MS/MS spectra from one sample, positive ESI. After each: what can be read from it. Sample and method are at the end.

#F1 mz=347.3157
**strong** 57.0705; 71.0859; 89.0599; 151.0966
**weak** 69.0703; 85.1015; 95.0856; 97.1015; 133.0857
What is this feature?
Tentatively 2-[2-(2-tetradecoxyethoxy)ethoxy]ethanol, CCCCCCCCCCCCCCOCCOCCOCCO or a related isomer (C20H42O4, [M+H]+). Likely class: Organooxygen compounds. It comes off at 8.0 min.
Peaks:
m/z 57.0705 C4H9+
m/z 71.0859 C5H11+
m/z 85.1015 C6H13+
m/z 151.0966 C6H15O4+
Structure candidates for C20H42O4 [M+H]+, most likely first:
2-[2-(2-tetradecoxyethoxy)ethoxy]ethanol, CCCCCCCCCCCCCCOCCOCCOCCO (55%)
other (45%)

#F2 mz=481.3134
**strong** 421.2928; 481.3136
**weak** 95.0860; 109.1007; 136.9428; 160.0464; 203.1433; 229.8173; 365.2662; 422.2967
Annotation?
Tentatively CCCCCCCCCCCCCCCC(CC(=O)OC(CO)COC(C)=O)OC(C)=O or a related isomer (C25H46O7, [M+Na]+). It comes off at 8.0 min.
Peaks:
m/z 95.0860 C7H11+
m/z 109.1007 C8H13+
m/z 365.2662 C20H38NaO4+
m/z 421.2928 C23H42NaO5+
m/z 481.3136 C25H46NaO7+ precursor
Structure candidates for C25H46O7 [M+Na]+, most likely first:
CCCCCCCCCCCCCCCC(CC(=O)OC(CO)COC(C)=O)OC(C)=O (16%)
other (84%)

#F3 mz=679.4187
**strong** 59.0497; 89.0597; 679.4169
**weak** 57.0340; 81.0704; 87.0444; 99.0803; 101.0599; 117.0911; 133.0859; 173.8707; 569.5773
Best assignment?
Tentatively CC(C)(C)c1cc(CCC(=O)OCC(CO)(CO)COC(=O)CCc2cc(C(C)(C)C)c(O)c(C(C)(C)C)c2)cc(C(C)(C)C)c1O (C39H60O8, [M+Na]+). Likely class: Benzene and substituted derivatives. Another ion of the same compound would help confirm this. It comes off at 8.0 min.
Peaks:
m/z 57.0340 C3H5O+
m/z 59.0497 C3H7O+
m/z 81.0704 C6H9+
m/z 87.0444 C4H7O2+
m/z 99.0803 C6H11O+
m/z 101.0599 C5H9O2+
m/z 117.0911 C6H13O2+
m/z 679.4169 C39H60NaO8+ precursor

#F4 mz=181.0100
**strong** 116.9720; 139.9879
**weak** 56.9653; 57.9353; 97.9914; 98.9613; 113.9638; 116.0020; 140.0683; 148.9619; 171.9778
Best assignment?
Likely inorganic or metal-containing ion. It comes off at 8.0 min.

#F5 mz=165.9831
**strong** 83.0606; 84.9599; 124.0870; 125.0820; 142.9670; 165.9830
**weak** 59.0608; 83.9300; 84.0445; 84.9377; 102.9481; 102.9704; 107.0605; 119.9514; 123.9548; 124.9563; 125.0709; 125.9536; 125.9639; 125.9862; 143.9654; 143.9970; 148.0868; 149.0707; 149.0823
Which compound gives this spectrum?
No confident match or formula. It comes off at 8.0 min.

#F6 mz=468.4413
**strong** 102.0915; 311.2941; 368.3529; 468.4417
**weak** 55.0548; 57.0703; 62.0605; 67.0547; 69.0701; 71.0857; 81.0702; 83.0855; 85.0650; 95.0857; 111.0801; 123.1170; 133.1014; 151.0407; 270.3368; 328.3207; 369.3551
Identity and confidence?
[M+H]+ of C29H57NO3; probably CCCCCCCCCCCCCCCCCC(=O)OCCN1C(C)(C)CC(O)CC1(C)C or a near isomer. Likely class: Fatty Acyls. It comes off at 8.0 min.
Peaks:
m/z 55.0548 C4H7+
m/z 57.0703 C4H9+
m/z 62.0605 C2H8NO+
m/z 67.0547 C5H7+
m/z 69.0701 C5H9+
m/z 81.0702 C6H9+
m/z 83.0855 C6H11+
m/z 85.0650 C5H9O+
m/z 95.0857 C7H11+
m/z 102.0915 C5H12NO+
m/z 123.1170 C9H15+
m/z 133.1014 C10H13+
m/z 311.2941 C20H39O2+
m/z 328.3207 C20H42NO2+
m/z 368.3529 C23H46NO2+
m/z 468.4417 C29H58NO3+ precursor
Structure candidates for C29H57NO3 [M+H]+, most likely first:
CCCCCCCCCCCCCCCCCC(=O)OCCN1C(C)(C)CC(O)CC1(C)C (71%)
other (29%)

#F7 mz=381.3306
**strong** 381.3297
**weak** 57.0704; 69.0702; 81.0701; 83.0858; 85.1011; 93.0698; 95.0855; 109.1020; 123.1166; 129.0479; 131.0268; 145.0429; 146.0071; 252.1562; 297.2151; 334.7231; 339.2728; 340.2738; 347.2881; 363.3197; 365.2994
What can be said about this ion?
Precursor loses H2O to 363.3197. Fragments with one fitting formula: 123.1166 C9H15+, 95.0855 C7H11+, 93.0698 C7H9+, 85.1011 C6H13+, 83.0858 C6H11+, 81.0701 C6H9+, 69.0702 C5H9+, 57.0704 C4H9+. It comes off at 8.0 min.

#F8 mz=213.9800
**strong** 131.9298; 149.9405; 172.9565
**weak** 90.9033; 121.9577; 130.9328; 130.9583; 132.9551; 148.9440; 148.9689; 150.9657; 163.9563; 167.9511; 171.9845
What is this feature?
Likely inorganic or metal-containing ion. It comes off at 8.1 min.

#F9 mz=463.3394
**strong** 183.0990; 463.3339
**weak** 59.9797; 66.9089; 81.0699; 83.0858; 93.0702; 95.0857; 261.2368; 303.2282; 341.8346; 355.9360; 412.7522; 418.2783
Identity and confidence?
Fragments with one fitting formula: 95.0857 C7H11+, 93.0702 C7H9+, 83.0858 C6H11+, 81.0699 C6H9+. It comes off at 8.1 min.

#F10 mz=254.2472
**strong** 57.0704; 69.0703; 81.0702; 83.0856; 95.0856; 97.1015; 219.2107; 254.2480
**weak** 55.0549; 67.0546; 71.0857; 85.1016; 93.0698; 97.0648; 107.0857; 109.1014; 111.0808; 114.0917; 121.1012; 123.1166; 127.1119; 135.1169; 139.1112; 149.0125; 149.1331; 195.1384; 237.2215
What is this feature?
Likely formula C16H31NO ([M+H]+, ion C16H32NO+). It comes off at 8.1 min.
Peaks:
m/z 55.0549 C4H7+
m/z 57.0704 C4H9+
m/z 67.0546 C5H7+
m/z 69.0703 C5H9+
m/z 71.0857 C5H11+
m/z 81.0702 C6H9+
m/z 83.0856 C6H11+
m/z 85.1016 C6H13+
m/z 93.0698 C7H9+
m/z 95.0856 C7H11+
m/z 97.0648 C6H9O+
m/z 97.1015 C7H13+
m/z 107.0857 C8H11+
m/z 109.1014 C8H13+
m/z 111.0808 C7H11O+
m/z 114.0917 C6H12NO+
m/z 121.1012 C9H13+
m/z 123.1166 C9H15+
m/z 127.1119 C8H15O+
m/z 135.1169 C10H15+
m/z 139.1112 C9H15O+
m/z 219.2107 C16H27+
m/z 237.2215 C16H29O+
m/z 254.2480 C16H32NO+ precursor

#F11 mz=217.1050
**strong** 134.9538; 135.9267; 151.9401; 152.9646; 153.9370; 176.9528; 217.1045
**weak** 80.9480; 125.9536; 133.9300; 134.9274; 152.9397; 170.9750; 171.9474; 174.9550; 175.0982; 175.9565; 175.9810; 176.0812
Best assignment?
Likely inorganic or metal-containing ion. It comes off at 8.1 min.

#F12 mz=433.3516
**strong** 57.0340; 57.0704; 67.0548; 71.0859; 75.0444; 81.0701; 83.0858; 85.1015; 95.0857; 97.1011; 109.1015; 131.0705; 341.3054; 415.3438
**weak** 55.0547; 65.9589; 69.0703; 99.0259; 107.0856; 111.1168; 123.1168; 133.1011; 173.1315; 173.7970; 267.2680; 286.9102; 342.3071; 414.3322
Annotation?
Tentatively 3-(2,3-Dihydroxypropoxy)-2-hydroxypropyl stearate, CCCCCCCCCCCCCCCCCC(=O)OCC(O)COCC(O)CO or a related isomer (C24H48O6, [M+H]+). Likely class: Glycerolipids. It comes off at 8.1 min.
Peaks:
m/z 55.0547 C4H7+
m/z 57.0340 C3H5O+
m/z 57.0704 C4H9+
m/z 67.0548 C5H7+
m/z 69.0703 C5H9+
m/z 71.0859 C5H11+
m/z 75.0444 C3H7O2+
m/z 81.0701 C6H9+
m/z 83.0858 C6H11+
m/z 85.1015 C6H13+
m/z 95.0857 C7H11+
m/z 97.1011 C7H13+
m/z 107.0856 C8H11+
m/z 109.1015 C8H13+
m/z 111.1168 C8H15+
m/z 123.1168 C9H15+
m/z 131.0705 C6H11O3+
m/z 133.1011 C10H13+
m/z 267.2680 C18H35O+
m/z 341.3054 C21H41O3+
m/z 415.3438 C24H47O5+
Structure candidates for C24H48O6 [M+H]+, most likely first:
3-(2,3-Dihydroxypropoxy)-2-hydroxypropyl stearate, CCCCCCCCCCCCCCCCCC(=O)OCC(O)COCC(O)CO (59%)
[2-(2,3-dihydroxypropoxy)-3-hydroxypropyl] octadecanoate, CCCCCCCCCCCCCCCCCC(=O)OCC(CO)OCC(O)CO (7%)
CCCCCCCCCCCCCCCCCC(=O)OC(CO)COCC(O)CO (6%)
CC(C)CCCCCCCCCCCCCCC(=O)OCC(O)COCC(O)CO (3%)
other (25%)

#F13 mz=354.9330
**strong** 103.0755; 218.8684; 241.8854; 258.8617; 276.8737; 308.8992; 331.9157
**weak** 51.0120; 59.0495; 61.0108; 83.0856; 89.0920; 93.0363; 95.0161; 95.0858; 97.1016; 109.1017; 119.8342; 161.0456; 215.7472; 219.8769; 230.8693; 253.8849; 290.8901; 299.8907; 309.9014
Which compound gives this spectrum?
Likely inorganic or metal-containing ion. It comes off at 8.1 min.

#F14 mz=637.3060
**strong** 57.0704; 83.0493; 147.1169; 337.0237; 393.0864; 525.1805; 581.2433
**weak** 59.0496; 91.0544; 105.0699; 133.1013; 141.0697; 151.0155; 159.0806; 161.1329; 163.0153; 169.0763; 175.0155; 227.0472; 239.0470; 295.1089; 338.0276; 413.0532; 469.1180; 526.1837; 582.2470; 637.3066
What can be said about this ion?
Tentative composition C33H51O8P2+. It comes off at 8.1 min.
Peaks:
m/z 57.0704 C4H9+
m/z 59.0496 C3H7O+
m/z 83.0493 C5H7O+
m/z 91.0544 C7H7+
m/z 105.0699 C8H9+
m/z 133.1013 C10H13+
m/z 141.0697 C11H9+
m/z 147.1169 C11H15+
m/z 159.0806 C11H11O+
m/z 161.1329 C12H17+
m/z 163.0153 C5H8O4P+
m/z 175.0155 C6H8O4P+
m/z 227.0472 C10H12O4P+
m/z 239.0470 C11H12O4P+
m/z 295.1089 C15H20O4P+
m/z 337.0237 C11H15O8P2+
m/z 393.0864 C15H23O8P2+
m/z 469.1180 C21H27O8P2+
m/z 525.1805 C25H35O8P2+
m/z 581.2433 C29H43O8P2+
m/z 637.3066 C33H51O8P2+ precursor
Structure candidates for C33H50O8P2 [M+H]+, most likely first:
CC(C)(C)c1ccc(OP2(=O)OCC3(CO2)COP(=O)(Oc2ccc(C(C)(C)C)cc2C(C)(C)C)OC3)c(C(C)(C)C)c1 (49%)
other (51%)

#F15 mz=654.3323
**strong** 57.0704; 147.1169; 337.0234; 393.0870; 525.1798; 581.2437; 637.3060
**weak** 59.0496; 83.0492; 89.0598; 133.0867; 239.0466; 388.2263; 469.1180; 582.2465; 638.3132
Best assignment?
Tentatively CC(C)(C)c1ccc(OP2(=O)OCC3(CO2)COP(=O)(Oc2ccc(C(C)(C)C)cc2C(C)(C)C)OC3)c(C(C)(C)C)c1 (C33H50O8P2, [M+NH4]+). It comes off at 8.1 min.
Peaks:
m/z 57.0704 C4H9+
m/z 59.0496 C3H7O+
m/z 83.0492 C5H7O+
m/z 147.1169 C11H15+
m/z 239.0466 C11H12O4P+
m/z 337.0234 C11H15O8P2+
m/z 393.0870 C15H23O8P2+
m/z 469.1180 C21H27O8P2+
m/z 525.1798 C25H35O8P2+
m/z 581.2437 C29H43O8P2+
m/z 637.3060 C33H51O8P2+
m/z 638.3132 C33H52O8P2+•
Structure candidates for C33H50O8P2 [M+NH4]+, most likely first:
CC(C)(C)c1ccc(OP2(=O)OCC3(CO2)COP(=O)(Oc2ccc(C(C)(C)C)cc2C(C)(C)C)OC3)c(C(C)(C)C)c1 (64%)
other (36%)

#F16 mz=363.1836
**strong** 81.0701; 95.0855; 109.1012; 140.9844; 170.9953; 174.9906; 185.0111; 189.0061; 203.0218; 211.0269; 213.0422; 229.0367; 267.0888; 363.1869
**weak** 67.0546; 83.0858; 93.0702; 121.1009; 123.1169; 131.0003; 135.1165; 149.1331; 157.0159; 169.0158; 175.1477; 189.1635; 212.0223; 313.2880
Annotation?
Likely metal adduct ion. It comes off at 8.2 min.

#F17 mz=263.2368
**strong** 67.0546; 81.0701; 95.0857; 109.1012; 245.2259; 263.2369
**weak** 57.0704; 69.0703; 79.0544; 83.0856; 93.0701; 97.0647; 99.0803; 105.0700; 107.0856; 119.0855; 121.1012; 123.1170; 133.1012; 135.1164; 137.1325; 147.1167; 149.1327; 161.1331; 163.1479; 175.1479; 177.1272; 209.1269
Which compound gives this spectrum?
Ion formula C18H31O+; adduct and structure open. Likely class: Fatty Acyls. It comes off at 8.2 min.
Peaks:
m/z 57.0704 C4H9+
m/z 67.0546 C5H7+
m/z 69.0703 C5H9+
m/z 79.0544 C6H7+
m/z 81.0701 C6H9+
m/z 83.0856 C6H11+
m/z 93.0701 C7H9+
m/z 95.0857 C7H11+
m/z 97.0647 C6H9O+
m/z 99.0803 C6H11O+
m/z 105.0700 C8H9+
m/z 107.0856 C8H11+
m/z 109.1012 C8H13+
m/z 119.0855 C9H11+
m/z 121.1012 C9H13+
m/z 123.1170 C9H15+
m/z 133.1012 C10H13+
m/z 135.1164 C10H15+
m/z 137.1325 C10H17+
m/z 147.1167 C11H15+
m/z 149.1327 C11H17+
m/z 161.1331 C12H17+
m/z 163.1479 C12H19+
m/z 175.1479 C13H19+
m/z 177.1272 C12H17O+
m/z 245.2259 C18H29+
m/z 263.2369 C18H31O+ precursor

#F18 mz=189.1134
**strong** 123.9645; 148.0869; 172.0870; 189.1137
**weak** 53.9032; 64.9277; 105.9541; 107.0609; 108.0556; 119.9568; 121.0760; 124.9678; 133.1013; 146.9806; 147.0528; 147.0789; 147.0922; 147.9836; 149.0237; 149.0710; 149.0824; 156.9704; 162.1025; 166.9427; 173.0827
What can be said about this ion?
Ion formula C10H13N4+; adduct and structure open. Possibly formed in the source. It comes off at 8.2 min.

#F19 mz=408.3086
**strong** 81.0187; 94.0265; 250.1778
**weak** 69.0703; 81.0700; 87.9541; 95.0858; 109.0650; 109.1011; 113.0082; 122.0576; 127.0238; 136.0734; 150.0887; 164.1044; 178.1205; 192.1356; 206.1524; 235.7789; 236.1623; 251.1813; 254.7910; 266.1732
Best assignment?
Fragments with one fitting formula: 95.0858 C7H11+, 81.0700 C6H9+. It comes off at 8.2 min.

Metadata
Species: Mus musculus
Instrument: Q Exactive
Preparation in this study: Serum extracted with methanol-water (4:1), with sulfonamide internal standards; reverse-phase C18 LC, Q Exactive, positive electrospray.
Strain: C57BL/6N
Material: serum
Method: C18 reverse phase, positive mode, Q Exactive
Extract: methanol-water (4:1)
Treatment: sleep deprivation
Dataset: ONR Primary - plasma
Keywords: sleep, GNPS, plasma, metabolomics
Accession: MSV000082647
